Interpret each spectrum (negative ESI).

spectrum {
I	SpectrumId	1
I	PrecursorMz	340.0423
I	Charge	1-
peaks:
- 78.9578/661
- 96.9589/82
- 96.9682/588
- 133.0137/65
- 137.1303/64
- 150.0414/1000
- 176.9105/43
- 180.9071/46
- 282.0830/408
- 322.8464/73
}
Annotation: Likely formula C9H14N5O6P ([M+Na-2H]-, ion C9H12N5NaO6P-). Another ion of the same compound would help confirm this.
Fragment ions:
  m/z 78.9578 O3P-
  m/z 96.9682 H2O4P-
  m/z 150.0414 C5H4N5O- (loss of C4H8NaO5P)

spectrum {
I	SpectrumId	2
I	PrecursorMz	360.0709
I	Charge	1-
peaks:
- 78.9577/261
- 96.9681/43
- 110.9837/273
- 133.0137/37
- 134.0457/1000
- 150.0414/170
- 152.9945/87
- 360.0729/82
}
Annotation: [M-H]- of C11H16N5O7P, probably COP(=O)(O)OCC1OC(n2cnc3c(N)ncnc32)C(O)C1O. Likely class: Purine nucleotides.
Ranked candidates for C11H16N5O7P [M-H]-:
  COP(=O)(O)OCC1OC(n2cnc3c(N)ncnc32)C(O)C1O, p=71%
  COP(=O)(O)OC1C(CO)OC(n2cnc3c(N)ncnc32)C1O, p=3%
  other, p=26%
Fragment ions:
  m/z 78.9577 O3P- metaphosphate
  m/z 96.9681 H2O4P- dihydrogen phosphate
  m/z 110.9837 CH4O4P-
  m/z 150.0414 C5H4N5O-
  m/z 152.9945 C3H6O5P- glycerophosphate minus water
  m/z 360.0729 C11H15N5O7P- (precursor)

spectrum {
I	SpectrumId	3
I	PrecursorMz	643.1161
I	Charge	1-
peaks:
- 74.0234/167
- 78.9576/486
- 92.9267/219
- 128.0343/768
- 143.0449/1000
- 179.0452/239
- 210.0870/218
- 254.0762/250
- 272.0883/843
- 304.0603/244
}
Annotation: Ion formula probably C20H25N10O11P2-.
Fragment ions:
  m/z 74.0234 C2H4NO2-
  m/z 78.9576 O3P-
  m/z 128.0343 C5H6NO3-
  m/z 143.0449 C5H7N2O3-
  m/z 179.0452 C8H7N2O3-
  m/z 210.0870 C9H12N3O3-

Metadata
Study organism: Rattus norvegicus
Acquired on: Thermo Q Exactive HF-X Orbitrap
Sample metadata: method: negative ion mode, reversed phase HSS T3; material: Rat H9C2 cell line; chromatography: Reversed phase; ACQUITY UPLC HSS T3 (100 x 2.1mm,1.8um)
Dataset: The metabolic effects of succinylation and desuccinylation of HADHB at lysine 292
